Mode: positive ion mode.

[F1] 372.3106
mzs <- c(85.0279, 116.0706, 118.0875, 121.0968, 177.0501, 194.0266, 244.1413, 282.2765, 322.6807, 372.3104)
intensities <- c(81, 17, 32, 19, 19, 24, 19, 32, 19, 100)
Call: Tentative composition C21H42NO4+. tR 7.2 min.

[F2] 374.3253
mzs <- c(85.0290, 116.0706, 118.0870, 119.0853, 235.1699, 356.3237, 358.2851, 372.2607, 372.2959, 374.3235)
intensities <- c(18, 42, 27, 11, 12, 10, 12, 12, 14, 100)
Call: Small ions: 119.0853 C9H11+, 116.0706 C5H10NO2+. tR 7.2 min.

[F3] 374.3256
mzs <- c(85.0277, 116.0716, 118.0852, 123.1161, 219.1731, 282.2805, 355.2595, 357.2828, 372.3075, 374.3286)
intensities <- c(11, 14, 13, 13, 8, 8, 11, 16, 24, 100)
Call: Small ions: 123.1161 C9H15+, 85.0277 C4H5O2+. tR 7.3 min.

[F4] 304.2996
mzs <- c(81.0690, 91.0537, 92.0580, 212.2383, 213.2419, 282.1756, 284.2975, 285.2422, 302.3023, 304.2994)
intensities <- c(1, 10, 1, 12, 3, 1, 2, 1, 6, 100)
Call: The ion is C21H38N+. This scan alone may not settle the call. tR 7.3 min.

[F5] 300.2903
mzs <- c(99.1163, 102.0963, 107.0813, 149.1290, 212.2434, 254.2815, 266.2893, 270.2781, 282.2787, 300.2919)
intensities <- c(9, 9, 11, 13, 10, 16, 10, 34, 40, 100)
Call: Neutral losses: H2O to 282.2787. Small ions: 99.1163 C7H15+. tR 7.3 min.

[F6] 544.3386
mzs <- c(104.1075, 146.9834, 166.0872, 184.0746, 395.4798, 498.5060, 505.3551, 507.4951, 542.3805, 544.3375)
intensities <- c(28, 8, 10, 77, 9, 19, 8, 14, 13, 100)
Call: A weak lead: LPC 20:4, C28H50NO7P, [M+H]+. tR 7.3 min.
Assigned peaks: 104.1075 C5H14NO+; 146.9834 C4H4O4P+; 184.0746 C12H10NO+; 544.3375 precursor

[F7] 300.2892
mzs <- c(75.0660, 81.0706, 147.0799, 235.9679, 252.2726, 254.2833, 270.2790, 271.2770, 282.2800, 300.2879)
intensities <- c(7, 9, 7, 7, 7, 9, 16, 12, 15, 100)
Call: The ion is C18H38NO2+. tR 7.3 min.

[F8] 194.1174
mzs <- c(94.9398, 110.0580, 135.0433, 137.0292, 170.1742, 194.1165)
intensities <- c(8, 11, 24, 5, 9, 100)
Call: The ion is C11H16NO2+. tR 7.3 min.

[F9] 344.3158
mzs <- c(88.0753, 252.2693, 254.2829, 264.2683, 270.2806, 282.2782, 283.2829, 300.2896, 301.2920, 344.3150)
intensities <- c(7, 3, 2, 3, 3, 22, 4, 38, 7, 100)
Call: C20H42NO3+; most likely C20H41NO3 as [M+H]+. No structure assigned. tR 7.3 min.
Assigned peaks: 88.0753 C4H10NO+; 254.2829 C17H36N+ (C3H6O3 lost); 264.2683 C18H34N+ (C2H8O3 lost); 282.2782 C18H36NO+ (C2H6O2 lost); 300.2896 C18H38NO2+ (C2H4O lost); 344.3150 precursor
Possible structures for C20H41NO3 [M+H]+ (probability): 10% 4-(hydroxymethyl)-2-methyl-6-tetradecyl-1,3-oxazinan-5-ol, CCCCCCCCCCCCCCC1OC(C)NC(CO)C1O; 90% none of these

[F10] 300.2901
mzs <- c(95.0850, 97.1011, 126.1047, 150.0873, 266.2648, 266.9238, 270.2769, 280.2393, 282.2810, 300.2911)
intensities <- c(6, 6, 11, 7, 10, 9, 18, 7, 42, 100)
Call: Small ions: 97.1011 C7H13+, 95.0850 C7H11+. tR 7.3 min.

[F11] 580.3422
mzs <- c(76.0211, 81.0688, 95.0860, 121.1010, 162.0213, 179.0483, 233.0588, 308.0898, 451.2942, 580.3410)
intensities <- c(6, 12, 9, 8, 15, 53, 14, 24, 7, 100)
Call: [M+H]+ of C30H49N3O6S; a weak lead is CC(C)=CCCC(C)=CCCC(C)=CCCC(C)=CCSCC(NC(=O)CCC(N)C(=O)O)C(=O)NCC(=O)O or something close to it. Class: Carboxylic acids and derivatives. tR 7.3 min.
Assigned peaks: 76.0211 C2H6NS+; 81.0688 C6H9+; 95.0860 C7H11+; 121.1010 C9H13+; 162.0213 C5H8NO3S+; 308.0898 C10H18N3O6S+; 451.2942 C28H39N2O3+ (C2H11NO3S lost); 580.3410 precursor
Possible structures for C30H49N3O6S [M+H]+ (probability): 62% CC(C)=CCCC(C)=CCCC(C)=CCCC(C)=CCSCC(NC(=O)CCC(N)C(=O)O)C(=O)NCC(=O)O; 9% CC(C)=CCCC(C)=CCCC(C)=CCCC(C)=CCNC(CCC(=O)NC(CS)C(=O)NCC(=O)O)C(=O)O; 29% none of these

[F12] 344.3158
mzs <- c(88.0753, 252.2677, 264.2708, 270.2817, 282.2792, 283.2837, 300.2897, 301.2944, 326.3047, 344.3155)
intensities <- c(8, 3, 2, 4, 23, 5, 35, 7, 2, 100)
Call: C20H42NO3+; most likely C20H41NO3 as [M+H]+. No structure assigned. tR 7.3 min.
Assigned peaks: 88.0753 C4H10NO+; 252.2677 C17H34N+ (C3H8O3 lost); 282.2792 C18H36NO+ (C2H6O2 lost); 300.2897 C18H38NO2+ (C2H4O lost); 326.3047 C20H40NO2+ (H2O lost); 344.3155 precursor
Possible structures for C20H41NO3 [M+H]+ (probability): 10% 4-(hydroxymethyl)-2-methyl-6-tetradecyl-1,3-oxazinan-5-ol, CCCCCCCCCCCCCCC1OC(C)NC(CO)C1O; 90% none of these

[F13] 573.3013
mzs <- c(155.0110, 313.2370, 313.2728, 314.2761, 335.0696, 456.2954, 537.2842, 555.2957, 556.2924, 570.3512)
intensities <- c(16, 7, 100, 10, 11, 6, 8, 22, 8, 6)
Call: A weak lead: LPI 16:0, C25H49O12P, [M+H]+. This scan alone may not settle the call. tR 7.3 min.
Assigned peaks: 313.2370 C18H33O4+; 313.2728 C19H37O3+

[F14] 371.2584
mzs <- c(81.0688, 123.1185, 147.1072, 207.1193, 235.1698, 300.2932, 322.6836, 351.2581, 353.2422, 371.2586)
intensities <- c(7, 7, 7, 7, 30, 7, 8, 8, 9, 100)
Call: The ion is C24H35O3+. This scan alone may not settle the call. tR 7.3 min.

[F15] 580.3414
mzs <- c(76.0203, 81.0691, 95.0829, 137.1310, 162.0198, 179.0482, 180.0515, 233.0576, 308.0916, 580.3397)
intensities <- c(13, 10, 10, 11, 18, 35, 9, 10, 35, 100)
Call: C30H50N3O6S+; most likely C30H49N3O6S as [M+H]+. No structure assigned. tR 7.4 min.
Assigned peaks: 81.0691 C6H9+; 308.0916 C18H14NO4+; 580.3397 precursor
Possible structures for C30H49N3O6S [M+H]+ (probability): 38% CC(C)=CCCC(C)=CCCC(C)=CCCC(C)=CCNC(CCC(=O)NC(CS)C(=O)NCC(=O)O)C(=O)O; 20% CC(C)=CCCC(C)=CCCC(C)=CCCC(C)=CCSCC(NC(=O)CCC(N)C(=O)O)C(=O)NCC(=O)O; 42% none of these

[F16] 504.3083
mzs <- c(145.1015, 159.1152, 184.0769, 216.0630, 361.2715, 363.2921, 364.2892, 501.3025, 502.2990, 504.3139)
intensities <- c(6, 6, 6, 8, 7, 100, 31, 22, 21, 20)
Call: The ion is C25H47NO7P+. tR 7.4 min.

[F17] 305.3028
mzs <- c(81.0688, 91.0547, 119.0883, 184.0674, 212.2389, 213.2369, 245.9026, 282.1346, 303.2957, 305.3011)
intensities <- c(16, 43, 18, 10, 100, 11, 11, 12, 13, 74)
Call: The ion is C21H38N+. The selected precursor is its M+1 isotope peak. tR 7.4 min.

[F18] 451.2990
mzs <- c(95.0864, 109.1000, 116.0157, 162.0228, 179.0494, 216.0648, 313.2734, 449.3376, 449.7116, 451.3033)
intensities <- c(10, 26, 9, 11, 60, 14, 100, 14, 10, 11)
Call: Tentative composition C25H43N2O3S+. This scan alone may not settle the call. tR 7.4 min.
Assigned peaks: 109.1000 C8H13+; 116.0157 C4H6NOS+; 179.0494 C13H7O+; 216.0648 C12H10NO3+; 313.2734 C19H37O3+ (C6H6N2S lost)
Possible structures for C25H42N2O3S [M+H]+ (probability): 27% S-[(2E,6E,10E)-geranylgeranyl]-cysteinylglycine, CC(C)=CCCC(C)=CCCC(C)=CCCC(C)=CCSCC(N)C(=O)NCC(=O)O; 73% none of these

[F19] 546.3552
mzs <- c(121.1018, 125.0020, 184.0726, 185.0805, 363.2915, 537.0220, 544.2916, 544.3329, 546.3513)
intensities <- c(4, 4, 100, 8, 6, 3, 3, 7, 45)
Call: C28H53NO7P+; most likely C28H52NO7P as [M+H]+. No structure assigned. Class: Glycerophospholipids. tR 7.4 min.
Assigned peaks: 184.0726 C5H15NO4P+; 185.0805 C9H13O4+; 546.3513 precursor

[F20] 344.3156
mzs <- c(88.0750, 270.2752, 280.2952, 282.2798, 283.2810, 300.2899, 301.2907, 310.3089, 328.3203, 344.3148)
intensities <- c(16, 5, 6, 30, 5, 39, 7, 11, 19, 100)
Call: The ion is C20H42NO3+. tR 7.4 min.

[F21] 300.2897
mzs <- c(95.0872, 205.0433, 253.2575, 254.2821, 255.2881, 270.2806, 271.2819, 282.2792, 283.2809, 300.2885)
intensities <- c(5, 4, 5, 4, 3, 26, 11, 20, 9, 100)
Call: C18H38NO2+; most likely C18H37NO2 as [M+H]+. No structure assigned. tR 7.4 min.

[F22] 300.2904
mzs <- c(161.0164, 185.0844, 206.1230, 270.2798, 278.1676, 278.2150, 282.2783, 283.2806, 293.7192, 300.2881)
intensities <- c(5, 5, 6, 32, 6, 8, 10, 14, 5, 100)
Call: The ion is C18H38NO2+. This scan alone may not settle the call. tR 7.5 min.

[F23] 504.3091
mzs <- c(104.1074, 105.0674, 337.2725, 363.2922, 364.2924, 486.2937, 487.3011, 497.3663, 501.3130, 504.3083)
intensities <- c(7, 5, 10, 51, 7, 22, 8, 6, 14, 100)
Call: The ion is C25H47NO7P+. This scan alone may not settle the call. tR 7.5 min.

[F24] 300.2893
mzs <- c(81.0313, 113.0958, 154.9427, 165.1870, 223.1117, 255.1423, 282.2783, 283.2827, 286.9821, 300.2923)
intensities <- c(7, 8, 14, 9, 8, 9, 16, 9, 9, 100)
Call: Neutral losses: H2O to 282.2783. Small ions: 113.0958 C7H13O+. tR 7.5 min.

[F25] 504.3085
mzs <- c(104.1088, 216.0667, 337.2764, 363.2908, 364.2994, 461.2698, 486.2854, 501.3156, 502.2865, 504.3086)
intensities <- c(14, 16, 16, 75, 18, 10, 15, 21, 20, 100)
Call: Tentative composition C25H47NO7P+. tR 7.5 min.

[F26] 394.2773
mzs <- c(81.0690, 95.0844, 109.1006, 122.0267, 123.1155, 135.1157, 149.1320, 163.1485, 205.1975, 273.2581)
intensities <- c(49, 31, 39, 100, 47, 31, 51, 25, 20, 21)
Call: [M+H]+ of C23H39NO2S; best candidate, uncertain: S-geranylgeranyl-cysteine, CC(C)=CCCC(C)=CCCC(C)=CCCC(C)=CCSCC(N)C(=O)O. tR 7.6 min.
Assigned peaks: 81.0690 C6H9+; 95.0844 C7H11+; 109.1006 C8H13+; 122.0267 C3H8NO2S+; 123.1155 C9H15+; 135.1157 C10H15+; 149.1320 C11H17+; 163.1485 C12H19+
Possible structures for C23H39NO2S [M+H]+ (probability): 55% S-geranylgeranyl-cysteine, CC(C)=CCCC(C)=CCCC(C)=CCCC(C)=CCSCC(N)C(=O)O; 6% CC(C)=CCCC(C)=CCC(C=C(C)CCC=C(C)C)SCC(N)C(=O)O; 5% CC(C)=CCCC(C)=CCCC(C)=CCCC(C)=CCNC(CS)C(=O)O; 3% CC(C)=CCCC(C)=CCCC(C)=CCCC(C)=CCOC(=O)C(N)CS; 31% none of these

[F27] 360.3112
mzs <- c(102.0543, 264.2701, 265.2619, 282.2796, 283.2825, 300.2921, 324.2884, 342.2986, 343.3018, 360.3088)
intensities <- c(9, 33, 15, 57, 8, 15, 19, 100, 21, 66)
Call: The ion is C20H42NO4+. This scan alone may not settle the call. tR 7.6 min.

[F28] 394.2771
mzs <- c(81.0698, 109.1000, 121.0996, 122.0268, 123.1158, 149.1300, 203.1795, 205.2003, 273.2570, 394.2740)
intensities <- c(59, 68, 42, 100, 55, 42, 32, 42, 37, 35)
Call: The ion is C23H40NO2S+. This scan alone may not settle the call. tR 7.6 min.

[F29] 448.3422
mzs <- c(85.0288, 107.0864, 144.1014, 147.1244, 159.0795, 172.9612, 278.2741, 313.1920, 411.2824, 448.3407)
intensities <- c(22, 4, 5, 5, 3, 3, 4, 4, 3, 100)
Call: Tentative composition C27H46NO4+. tR 7.6 min.

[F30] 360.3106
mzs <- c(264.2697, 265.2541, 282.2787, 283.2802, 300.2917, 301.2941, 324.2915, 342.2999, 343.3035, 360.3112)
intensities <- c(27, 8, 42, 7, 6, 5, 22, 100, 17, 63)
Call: C20H42NO4+; most likely C20H41NO4 as [M+H]+. No structure assigned. This scan alone may not settle the call. tR 7.7 min.
Assigned peaks: 282.2787 C18H36NO+ (C2H6O3 lost); 342.2999 C20H40NO3+ (H2O lost); 360.3112 precursor

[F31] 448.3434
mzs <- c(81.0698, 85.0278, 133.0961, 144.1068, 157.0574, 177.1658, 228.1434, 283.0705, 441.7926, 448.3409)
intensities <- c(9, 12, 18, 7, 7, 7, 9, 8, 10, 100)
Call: Tentative composition C27H46NO4+. This scan alone may not settle the call. tR 7.7 min.

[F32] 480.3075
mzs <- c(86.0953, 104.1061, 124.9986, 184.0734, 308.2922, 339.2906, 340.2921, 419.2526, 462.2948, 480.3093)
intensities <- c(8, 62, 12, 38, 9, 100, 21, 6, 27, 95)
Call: The ion is C23H47NO7P+. This scan alone may not settle the call. tR 7.7 min.

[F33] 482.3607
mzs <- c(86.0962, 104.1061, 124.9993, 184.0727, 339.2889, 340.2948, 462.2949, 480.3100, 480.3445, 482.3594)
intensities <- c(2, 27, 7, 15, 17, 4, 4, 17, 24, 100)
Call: Probably LPC O-16:0, C24H52NO6P, as [M+H]+. tR 7.7 min.
Assigned peaks: 86.0962 C5H12N+; 104.1061 C5H14NO+; 124.9993 C2H6O4P+; 184.0727 C5H15NO4P+; 339.2889 C21H39O3+ (C3H14NO3P lost); 482.3594 precursor

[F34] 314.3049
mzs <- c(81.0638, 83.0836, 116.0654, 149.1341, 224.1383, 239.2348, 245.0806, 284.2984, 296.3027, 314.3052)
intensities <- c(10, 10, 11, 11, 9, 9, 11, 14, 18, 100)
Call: The ion is C19H40NO2+. This scan alone may not settle the call. tR 7.7 min.

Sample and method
Source: Mus musculus
Acquired on: maXis
Preparation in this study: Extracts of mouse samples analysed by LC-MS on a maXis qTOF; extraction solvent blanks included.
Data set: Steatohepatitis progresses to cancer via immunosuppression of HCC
